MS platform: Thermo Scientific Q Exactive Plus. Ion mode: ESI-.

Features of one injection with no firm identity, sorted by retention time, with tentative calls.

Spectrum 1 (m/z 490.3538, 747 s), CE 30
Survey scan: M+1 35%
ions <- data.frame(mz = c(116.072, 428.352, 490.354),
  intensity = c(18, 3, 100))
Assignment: Tentatively Val-UDCA, CC(C)C(NC(=O)CCC(C)C1CCC2C3C(O)CC4CC(O)CCC4(C)C3CCC12C)C(=O)O or a related isomer (C29H49NO5, [M-H]-). Class: Steroids and steroid derivatives. Estimated probability 0.58.
Candidates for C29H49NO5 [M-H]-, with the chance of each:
  Val-UDCA, CC(C)C(NC(=O)CCC(C)C1CCC2C3C(O)CC4CC(O)CCC4(C)C3CCC12C)C(=O)O 13%
  Val-DCA, CC(C)C(NC(=O)CCC(C)C1CCC2C3CCC4CC(O)CCC4(C)C3CC(O)C12C)C(=O)O 10%
  CC(C)C(N)C(=O)OC1CCC2(C)C(C1)CC(O)C1C2CCC2(C)C(C(C)CCC(=O)O)CCC12 5%
  not listed 72%
Annotated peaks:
  116.072 C5H10NO2-
  428.352 C28H46NO2- loss of CH2O3
  490.354 precursor

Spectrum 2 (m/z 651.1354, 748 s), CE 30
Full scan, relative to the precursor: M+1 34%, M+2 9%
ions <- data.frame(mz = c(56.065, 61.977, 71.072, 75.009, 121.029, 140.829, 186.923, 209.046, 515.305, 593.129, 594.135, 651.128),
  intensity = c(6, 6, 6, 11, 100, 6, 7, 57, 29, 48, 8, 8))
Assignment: Ranked ion formulas (unconfirmed): C32H27O15- (63% of fragment height). Top candidate: [M-H]- of C32H28O15. Under C32H27O15-: main product ions: 593.129 C30H25O13-, 209.046 C10H9O5-, 121.029 C7H5O2-, 75.009 C2H3O3-.

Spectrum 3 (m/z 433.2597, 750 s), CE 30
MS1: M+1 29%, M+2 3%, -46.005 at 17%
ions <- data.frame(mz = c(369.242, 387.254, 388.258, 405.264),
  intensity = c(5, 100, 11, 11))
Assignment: Tentative composition C25H37O6-. Class: Steroids and steroid derivatives. Estimated probability 0.90.
Annotated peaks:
  369.242 C24H33O3- loss of CH2O2 + H2O
  387.254 C24H35O4- loss of CH2O2
  405.264 C24H37O5- loss of CO

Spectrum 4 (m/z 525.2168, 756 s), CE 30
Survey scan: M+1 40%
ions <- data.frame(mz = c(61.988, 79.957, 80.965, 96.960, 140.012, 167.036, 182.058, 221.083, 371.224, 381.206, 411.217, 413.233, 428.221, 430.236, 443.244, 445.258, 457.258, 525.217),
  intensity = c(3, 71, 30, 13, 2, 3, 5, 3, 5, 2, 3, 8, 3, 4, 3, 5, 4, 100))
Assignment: Ranked ion formulas (unconfirmed): C26H37O9S- (92% of fragment height). Under C26H37O9S-: main product ions: 445.258 C26H37O6-, 413.233 C25H33O5-, 411.217 C25H31O5-, 371.224 C23H31O4-, 221.083 C12H13O4-, 167.036 C8H7O4-, 96.960 HO4S-, 80.965 HO3S-.

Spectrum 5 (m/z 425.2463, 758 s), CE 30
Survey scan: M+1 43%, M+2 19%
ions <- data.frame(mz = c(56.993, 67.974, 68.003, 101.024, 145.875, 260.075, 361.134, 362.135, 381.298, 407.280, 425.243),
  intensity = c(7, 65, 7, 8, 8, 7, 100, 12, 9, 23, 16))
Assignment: Tentative composition C24H38ClO4-. Another ion of the same compound would help confirm this.

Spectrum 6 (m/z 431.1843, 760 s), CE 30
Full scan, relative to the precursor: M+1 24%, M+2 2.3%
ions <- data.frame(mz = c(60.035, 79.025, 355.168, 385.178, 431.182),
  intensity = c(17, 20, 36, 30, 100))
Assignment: Tentative composition C21H32ClO7-. Estimated probability 0.54.
Annotated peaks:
  355.168 C19H28ClO4- loss of C2H4O3
  385.178 C20H30ClO5- loss of CH2O2
  431.182 precursor

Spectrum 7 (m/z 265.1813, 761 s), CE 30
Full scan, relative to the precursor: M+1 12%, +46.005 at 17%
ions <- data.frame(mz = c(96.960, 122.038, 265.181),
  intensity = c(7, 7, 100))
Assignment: Ion formula C16H25O3-; adduct and structure open. A better scan would help confirm this.

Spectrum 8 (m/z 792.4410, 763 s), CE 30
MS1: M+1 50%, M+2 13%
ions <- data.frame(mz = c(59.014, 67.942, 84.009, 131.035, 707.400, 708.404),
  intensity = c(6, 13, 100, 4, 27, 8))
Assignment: Unassigned.

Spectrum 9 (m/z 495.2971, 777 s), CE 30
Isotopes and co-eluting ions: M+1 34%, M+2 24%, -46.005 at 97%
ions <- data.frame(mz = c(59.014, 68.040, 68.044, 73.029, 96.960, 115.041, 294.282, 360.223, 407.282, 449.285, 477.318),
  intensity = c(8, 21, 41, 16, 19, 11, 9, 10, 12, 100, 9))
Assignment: Tentative composition C27H43O8-.

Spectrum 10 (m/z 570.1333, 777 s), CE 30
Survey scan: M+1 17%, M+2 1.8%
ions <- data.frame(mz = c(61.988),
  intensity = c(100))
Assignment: Ranked ion formulas (unconfirmed): C20H28NO18- (76% of fragment height).

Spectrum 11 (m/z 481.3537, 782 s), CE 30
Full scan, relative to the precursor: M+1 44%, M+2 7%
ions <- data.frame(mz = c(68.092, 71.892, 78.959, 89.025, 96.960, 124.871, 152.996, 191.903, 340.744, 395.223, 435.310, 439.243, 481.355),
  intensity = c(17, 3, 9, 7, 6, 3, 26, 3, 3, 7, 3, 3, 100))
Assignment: Mass differences fit C2H6O to 435.310.

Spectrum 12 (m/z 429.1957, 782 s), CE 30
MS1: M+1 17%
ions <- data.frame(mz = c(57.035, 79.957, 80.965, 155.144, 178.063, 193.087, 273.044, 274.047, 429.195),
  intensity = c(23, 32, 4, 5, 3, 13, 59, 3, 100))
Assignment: C21H33O7S-; most likely C21H34O7S as [M-H]-. No structure assigned. Estimated probability 0.81.
Candidates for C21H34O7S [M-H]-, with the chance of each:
  CCCCCCCCCC(O)CC(=O)CCc1ccc(OS(=O)(=O)O)c(OC)c1 (in silico) 20%
  not listed 80%
Annotated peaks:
  57.035 C3H5O-
  80.965 HO3S-
  155.144 C10H19O-
  193.087 C11H13O3-
  273.044 C11H13O6S- loss of C10H20O
  429.195 precursor

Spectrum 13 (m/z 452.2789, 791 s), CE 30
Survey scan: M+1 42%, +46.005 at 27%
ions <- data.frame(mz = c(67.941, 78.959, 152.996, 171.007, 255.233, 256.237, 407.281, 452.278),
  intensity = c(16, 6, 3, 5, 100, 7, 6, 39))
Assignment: Probably LPE 16:0, C21H44NO7P, as [M-H]-. Estimated probability 0.74.
Annotated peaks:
  78.959 O3P-
  171.007 C3H8O6P-
  255.233 C16H31O2- loss of C5H12NO5P
  452.278 precursor

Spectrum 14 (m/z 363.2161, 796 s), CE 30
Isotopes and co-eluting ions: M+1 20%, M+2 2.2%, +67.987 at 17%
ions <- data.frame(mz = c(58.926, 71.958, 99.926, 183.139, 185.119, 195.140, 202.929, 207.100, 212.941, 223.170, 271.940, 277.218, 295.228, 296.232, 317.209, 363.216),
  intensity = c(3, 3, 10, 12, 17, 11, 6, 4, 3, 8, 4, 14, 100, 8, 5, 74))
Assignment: Tentative composition C19H32NaO5-. Another ion of the same compound would help confirm this. Estimated probability 0.88.
Annotated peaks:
  183.139 C11H19O2- loss of C8H13NaO3
  185.119 C10H17O3- loss of C9H15NaO2
  195.140 C12H19O2- loss of C7H13NaO3
  223.170 C14H23O2- loss of C5H9NaO3
  277.218 C18H29O2- loss of CH3NaO3
  295.228 C18H31O3- loss of CHNaO2
  317.209 C18H30NaO3- loss of CH2O2
  363.216 precursor

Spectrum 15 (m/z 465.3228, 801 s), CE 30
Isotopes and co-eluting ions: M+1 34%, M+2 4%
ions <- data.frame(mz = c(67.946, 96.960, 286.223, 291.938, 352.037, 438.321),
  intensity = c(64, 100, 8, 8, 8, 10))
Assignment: Tentative composition C27H45O6-. Another ion of the same compound would help confirm this. Some main peaks are unassigned, so the spectrum may be mixed.

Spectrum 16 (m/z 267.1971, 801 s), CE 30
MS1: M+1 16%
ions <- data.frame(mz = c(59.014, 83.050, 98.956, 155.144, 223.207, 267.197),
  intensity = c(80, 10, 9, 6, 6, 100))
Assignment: Tentatively the lipid FA 16:2;O (C16H28O3, [M-H]-). Estimated probability 0.59.
Annotated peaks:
  59.014 C2H3O2-
  83.050 C5H7O- loss of C11H20O2
  155.144 C10H19O- loss of C6H8O2
  223.207 C15H27O- loss of CO2
  267.197 precursor

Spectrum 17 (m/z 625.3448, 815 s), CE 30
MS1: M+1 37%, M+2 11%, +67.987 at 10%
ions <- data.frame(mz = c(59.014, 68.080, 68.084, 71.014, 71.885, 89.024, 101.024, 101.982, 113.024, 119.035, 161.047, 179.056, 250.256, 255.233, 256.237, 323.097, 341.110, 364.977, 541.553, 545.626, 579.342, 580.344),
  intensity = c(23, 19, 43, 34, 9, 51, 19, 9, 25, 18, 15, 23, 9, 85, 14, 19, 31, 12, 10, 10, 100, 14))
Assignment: Ion formula C29H53O14-; adduct and structure open. Estimated probability 1.00.
Annotated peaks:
  59.014 C2H3O2-
  71.014 C3H3O2-
  89.024 C3H5O3-
  101.024 C4H5O3-
  113.024 C5H5O3-
  119.035 C4H7O4-
  179.056 C6H11O6-
  255.233 C16H31O2-
  323.097 C12H19O10-
  341.110 C12H21O11-

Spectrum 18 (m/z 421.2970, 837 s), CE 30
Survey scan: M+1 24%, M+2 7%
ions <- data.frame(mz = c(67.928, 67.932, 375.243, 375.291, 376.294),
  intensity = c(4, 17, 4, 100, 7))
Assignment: Ion formula C25H41O5-; adduct and structure open. A better scan would help confirm this. Estimated probability 0.98.
Annotated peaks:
  375.291 C24H39O3- loss of CH2O2

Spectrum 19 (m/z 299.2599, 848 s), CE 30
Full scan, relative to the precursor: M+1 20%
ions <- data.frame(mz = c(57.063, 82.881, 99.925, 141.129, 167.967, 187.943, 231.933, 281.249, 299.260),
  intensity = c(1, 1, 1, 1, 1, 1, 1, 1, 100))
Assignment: Ion formula C18H35O3-; adduct and structure open.

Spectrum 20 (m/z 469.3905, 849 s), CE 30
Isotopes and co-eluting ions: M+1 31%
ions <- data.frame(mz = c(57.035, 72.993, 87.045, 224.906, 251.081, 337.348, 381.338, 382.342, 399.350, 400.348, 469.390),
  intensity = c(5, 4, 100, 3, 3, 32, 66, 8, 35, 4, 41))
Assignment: Tentative composition C28H53O5-. Estimated probability 0.88.
Annotated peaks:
  57.035 C3H5O-
  72.993 C2HO3-
  87.045 C4H7O2-
  337.348 C23H45O- loss of C5H8O4
  381.338 C24H45O3- loss of C4H8O2
  469.390 precursor

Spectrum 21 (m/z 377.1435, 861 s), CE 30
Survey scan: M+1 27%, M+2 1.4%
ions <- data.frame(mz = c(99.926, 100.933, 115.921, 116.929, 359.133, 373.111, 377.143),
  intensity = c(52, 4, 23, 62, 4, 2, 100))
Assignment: Probably not a sample metabolite as such: iron adduct ion, FeC16H32NO3Cl-. Estimated probability 0.59.

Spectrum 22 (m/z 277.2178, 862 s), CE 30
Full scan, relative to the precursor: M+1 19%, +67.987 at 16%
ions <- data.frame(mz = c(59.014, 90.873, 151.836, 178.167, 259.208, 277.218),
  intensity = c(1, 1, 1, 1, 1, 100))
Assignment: Tentative composition C18H29O2-.
